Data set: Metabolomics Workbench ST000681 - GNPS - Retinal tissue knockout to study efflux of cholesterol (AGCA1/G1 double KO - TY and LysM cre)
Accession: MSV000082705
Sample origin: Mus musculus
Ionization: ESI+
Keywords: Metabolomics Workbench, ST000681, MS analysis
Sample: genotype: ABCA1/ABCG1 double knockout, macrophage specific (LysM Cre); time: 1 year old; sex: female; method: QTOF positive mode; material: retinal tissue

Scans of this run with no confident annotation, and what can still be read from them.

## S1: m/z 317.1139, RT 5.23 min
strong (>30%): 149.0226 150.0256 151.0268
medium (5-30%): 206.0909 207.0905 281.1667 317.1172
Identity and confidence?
Composition C16H22KO4+; not identified further. Some main peaks are unassigned, so the spectrum may be mixed.

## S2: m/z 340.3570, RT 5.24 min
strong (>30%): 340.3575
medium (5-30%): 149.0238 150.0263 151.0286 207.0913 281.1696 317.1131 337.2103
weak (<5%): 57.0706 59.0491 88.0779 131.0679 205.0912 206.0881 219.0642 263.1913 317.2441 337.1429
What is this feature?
Tentative composition C22H46NO+. This spectrum alone may not be enough to confirm it.

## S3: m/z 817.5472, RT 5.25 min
strong (>30%): 219.1739 [C15H23O+] 564.3441 [C33H46N3O5+] 632.3354 [C36H46N3O7+] 688.3970 [C40H54N3O7+] 782.5120 [C48H68N3O6+ (H2O + NH3 lost)] 817.5479 [precursor]
medium (5-30%): 217.1589 [C15H21O+] 260.1650 [C16H22NO2+] 346.1765 [C18H24N3O4+] 599.5058 744.4604 [C44H62N3O7+ (C4H11N lost)]
weak (<5%): 163.1107 759.5147
What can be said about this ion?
Likely formula C48H69N3O7 ([M+NH4]+, ion C48H73N4O7+). Class: Benzene and substituted derivatives.
Structure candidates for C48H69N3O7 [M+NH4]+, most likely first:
  CC(C)(C)c1cc(Cn2c(=O)n(Cc3cc(C(C)(C)C)c(O)c(C(C)(C)C)c3)c(=O)n(C(O)c3cc(C(C)(C)C)c(O)c(C(C)(C)C)c3)c2=O)cc(C(C)(C)C)c1O (in silico) 12%
  CC(C)(C)c1cc(Cn2c(=O)n(Cc3cc(C(C)(C)C)c(O)c(C(C)(C)C)c3)c(=O)n(Cc3cc(C(C)(C)C)c(O)c(C(C)(C)CO)c3)c2=O)cc(C(C)(C)C)c1O (in silico) 4%
  none of these 84%

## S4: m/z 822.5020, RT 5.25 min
strong (>30%): 822.5020 [precursor]
medium (5-30%): 219.1739 [C15H23O+] 564.3435 817.5498
weak (<5%): 217.1582 [C15H21O+] 260.1651 [C16H22NO2+] 346.1774 368.1574 586.3237 604.3304 632.3337 688.3936 782.5129 [C48H68N3O6+ (HNaO lost)] 819.8884
Best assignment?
Tentative composition C48H69N3NaO7+.
Structure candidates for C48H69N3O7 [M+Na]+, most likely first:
  CC(C)(C)c1cc(Cn2c(=O)n(Cc3cc(C(C)(C)C)c(O)c(C(C)(C)C)c3)c(=O)n(C(O)c3cc(C(C)(C)C)c(O)c(C(C)(C)C)c3)c2=O)cc(C(C)(C)C)c1O (in silico) 5%
  CC(C)(C)c1cc(Cn2c(=O)n(Cc3cc(C(C)(C)C)c(O)c(C(C)(C)C)c3)c(=O)n(Cc3cc(C(C)(C)C)c(O)c(C(C)(C)CO)c3)c2=O)cc(C(C)(C)C)c1O (in silico) 5%
  CC(C)(C)c1cc(Cn2c(=O)n(Cc3cc(C(C)(C)C)c(O)c(C(C)(C)C)c3)c(=O)n(Cc3cc(C(C)(C)C)c(O)c(C(C)(C)C)c3O)c2=O)cc(C(C)(C)C)c1O (in silico) 3%
  none of these 87%

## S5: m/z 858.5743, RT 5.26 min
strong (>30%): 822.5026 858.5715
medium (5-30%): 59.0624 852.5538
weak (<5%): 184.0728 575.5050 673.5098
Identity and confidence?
Tentative composition C50H76N5O7+. Another ion of the same compound would help confirm this.

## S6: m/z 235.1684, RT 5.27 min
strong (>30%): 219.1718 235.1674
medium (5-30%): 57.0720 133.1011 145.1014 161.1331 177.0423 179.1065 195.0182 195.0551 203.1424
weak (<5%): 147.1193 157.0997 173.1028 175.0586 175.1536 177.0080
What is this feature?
Composition C15H23O2+; not identified further. This scan alone may not settle the call. Some main peaks are unassigned, so the spectrum may be mixed.

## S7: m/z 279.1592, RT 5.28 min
strong (>30%): 149.0227 [C8H5O3+]
medium (5-30%): 121.0284 [C7H5O2+] 205.0857 [C12H13O3+ (C4H10O lost)] 279.1592 [precursor]
What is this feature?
Tentatively Dibutyl phthalate, CCCCOC(=O)c1ccccc1C(=O)OCCCC or a related isomer (C16H22O4, [M+H]+).
Structure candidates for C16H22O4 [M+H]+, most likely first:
  Octyl hydrogen phthalate, CCCCCCCCOC(=O)c1ccccc1C(=O)O 30%
  Dibutyl phthalate, CCCCOC(=O)c1ccccc1C(=O)OCCCC 12%
  Diisobutyl phthalate, CC(C)COC(=O)c1ccccc1C(=O)OCC(C)C 6%
  Butyl isobutyl phthalate, CCCCOC(=O)c1ccccc1C(=O)OCC(C)C 4%
  none of these 48%

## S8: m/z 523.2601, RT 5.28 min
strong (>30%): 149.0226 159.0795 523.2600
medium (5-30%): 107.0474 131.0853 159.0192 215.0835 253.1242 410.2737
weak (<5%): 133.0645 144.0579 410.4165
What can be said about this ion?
Tentative composition C31H40O5P+.

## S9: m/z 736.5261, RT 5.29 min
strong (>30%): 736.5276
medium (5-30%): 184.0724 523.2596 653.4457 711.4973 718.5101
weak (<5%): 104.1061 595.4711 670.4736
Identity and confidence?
Tentative composition C42H75NO7P+. This scan alone may not settle the call.

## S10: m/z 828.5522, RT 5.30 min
strong (>30%): 184.0727 [C5H15NO4P+] 778.5394 [C44H77NO8P+ (C4H2 lost)] 828.5531 [precursor]
medium (5-30%): 736.5240 [C42H75NO7P+ (C6H4O lost)]
What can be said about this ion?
Likely formula C48H78NO8P ([M+H]+, ion C48H79NO8P+).

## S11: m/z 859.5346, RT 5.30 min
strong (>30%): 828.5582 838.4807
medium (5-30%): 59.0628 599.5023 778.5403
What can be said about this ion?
Tentative composition C45H80O13P+. Another ion of the same compound would help confirm this.

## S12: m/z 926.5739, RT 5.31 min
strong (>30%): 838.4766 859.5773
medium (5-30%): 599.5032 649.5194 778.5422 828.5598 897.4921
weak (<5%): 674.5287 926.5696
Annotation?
Tentative composition C49H85NO13P+.

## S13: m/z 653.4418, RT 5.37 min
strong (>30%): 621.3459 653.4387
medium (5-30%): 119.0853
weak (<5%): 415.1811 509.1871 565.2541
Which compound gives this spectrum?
Tentative composition C40H61O7+. Another ion of the same compound would help confirm this. Some main peaks are unassigned, so the spectrum may be mixed.

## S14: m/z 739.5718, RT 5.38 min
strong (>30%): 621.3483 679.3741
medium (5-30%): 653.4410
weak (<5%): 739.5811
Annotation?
Composition C40H81N2NaO6P+; not identified further. Another ion of the same compound would help confirm this. Some main peaks are unassigned, so the spectrum may be mixed.

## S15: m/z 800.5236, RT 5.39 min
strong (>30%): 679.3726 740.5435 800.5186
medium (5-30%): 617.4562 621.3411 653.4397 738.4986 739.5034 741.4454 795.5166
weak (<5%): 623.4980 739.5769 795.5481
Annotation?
Tentative composition C44H76NNaO8P+.

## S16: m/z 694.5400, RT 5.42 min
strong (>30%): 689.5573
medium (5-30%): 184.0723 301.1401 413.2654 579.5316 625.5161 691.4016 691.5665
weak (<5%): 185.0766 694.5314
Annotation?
Tentative composition C37H77NO8P+. This scan alone may not settle the call. Some main peaks are unassigned, so the spectrum may be mixed.

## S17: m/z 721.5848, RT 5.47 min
strong (>30%): 184.0728 [C5H15NO4P+] 721.5842 [precursor]
medium (5-30%): 149.0219 391.2848 449.3434
weak (<5%): 167.0315 279.1631 301.1433 540.3885 540.4174 540.5043
What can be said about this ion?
Tentative composition C39H82N2O7P+.

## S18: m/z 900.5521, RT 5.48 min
strong (>30%): 900.5520 [precursor]
medium (5-30%): 717.4852 804.5564 841.4788 [C49H71NaO8P+ (C3H9N lost)]
weak (<5%): 184.0734 695.5038 754.5382 897.6771
Identity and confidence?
Tentative composition C52H80NNaO8P+. This scan alone may not settle the call.

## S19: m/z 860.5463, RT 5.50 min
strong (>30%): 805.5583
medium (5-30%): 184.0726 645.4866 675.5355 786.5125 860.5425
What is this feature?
Tentative composition C48H79NO10P+. Some main peaks are unassigned, so the spectrum may be mixed.

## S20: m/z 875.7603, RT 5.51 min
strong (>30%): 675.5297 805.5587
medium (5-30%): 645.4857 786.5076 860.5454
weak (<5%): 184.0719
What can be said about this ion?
Tentative composition C50H104N2O7P+. This scan alone may not settle the call. Some main peaks are unassigned, so the spectrum may be mixed.

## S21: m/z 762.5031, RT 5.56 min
strong (>30%): 595.4724 621.4891 [C41H65O4+] 736.4932 [C41H71NO8P+ (C2H2 lost)] 762.5090 [precursor]
medium (5-30%): 184.0734 [C5H15NO4P+] 704.5267
weak (<5%): 485.4337 [C33H57O2+] 577.5154 [C37H69O4+]
What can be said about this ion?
Tentative composition C43H73NO8P+. This scan alone may not settle the call.

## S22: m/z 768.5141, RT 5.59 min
strong (>30%): 613.5190 [C40H69O4+] 768.5157 [precursor]
medium (5-30%): 327.2896 [C20H39O3+] 361.2726 [C23H37O3+]
weak (<5%): 310.2720 [C19H36NO2+]
Best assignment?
Tentative composition C42H75NO9P+. Class: Glycerophospholipids. This scan alone may not settle the call.

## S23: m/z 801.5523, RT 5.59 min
strong (>30%): 219.1745 [C15H23O+] 784.5266 [C48H70N3O6+ (NH3 lost)] 801.5536 [precursor]
medium (5-30%): 203.1430 [C14H19O+] 220.0293 220.2556 728.4650 [C44H62N3O6+ (C4H11N lost)] 780.5568 798.9971
weak (<5%): 219.7942 219.8066 220.1476 560.2777 566.3607 616.3395 672.4021 [C40H54N3O6+]
Identity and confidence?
Tentatively Irganox 3114, CC(C)(C)c1cc(Cn2c(=O)n(Cc3cc(C(C)(C)C)c(O)c(C(C)(C)C)c3)c(=O)n(Cc3cc(C(C)(C)C)c(O)c(C(C)(C)C)c3)c2=O)cc(C(C)(C)C)c1O (C48H69N3O6, [M+NH4]+). Class: Benzene and substituted derivatives.
Structure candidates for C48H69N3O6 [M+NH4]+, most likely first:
  Irganox 3114, CC(C)(C)c1cc(Cn2c(=O)n(Cc3cc(C(C)(C)C)c(O)c(C(C)(C)C)c3)c(=O)n(Cc3cc(C(C)(C)C)c(O)c(C(C)(C)C)c3)c2=O)cc(C(C)(C)C)c1O 65%
  none of these 35%

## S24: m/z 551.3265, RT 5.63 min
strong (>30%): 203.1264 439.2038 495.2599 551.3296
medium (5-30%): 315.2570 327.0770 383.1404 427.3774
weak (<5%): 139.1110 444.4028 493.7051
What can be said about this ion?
Tentative composition C34H48O4P+.

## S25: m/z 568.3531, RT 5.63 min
strong (>30%): 439.2019 [C26H32O4P+] 495.2657 [C30H40O4P+ (C4H11N lost)] 551.3293 [C34H48O4P+ (NH3 lost)]
medium (5-30%): 203.1284 327.0773 [C18H16O4P+] 383.1420 [C22H24O4P+] 427.3776 568.3536 [precursor]
Which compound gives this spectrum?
Likely formula C34H47O4P ([M+NH4]+, ion C34H51NO4P+).
Structure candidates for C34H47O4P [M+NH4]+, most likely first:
  bis(2,4-ditert-butylphenyl) phenyl phosphate, CC(C)(C)c1ccc(OP(=O)(Oc2ccccc2)Oc2ccc(C(C)(C)C)cc2C(C)(C)C)c(C(C)(C)C)c1 22%
  CC(C)(C)c1ccc(OP(=O)(Oc2ccc(C(C)(C)C)cc2)Oc2ccc(C(C)(C)C)cc2C(C)(C)C)cc1 (in silico) 12%
  none of these 66%
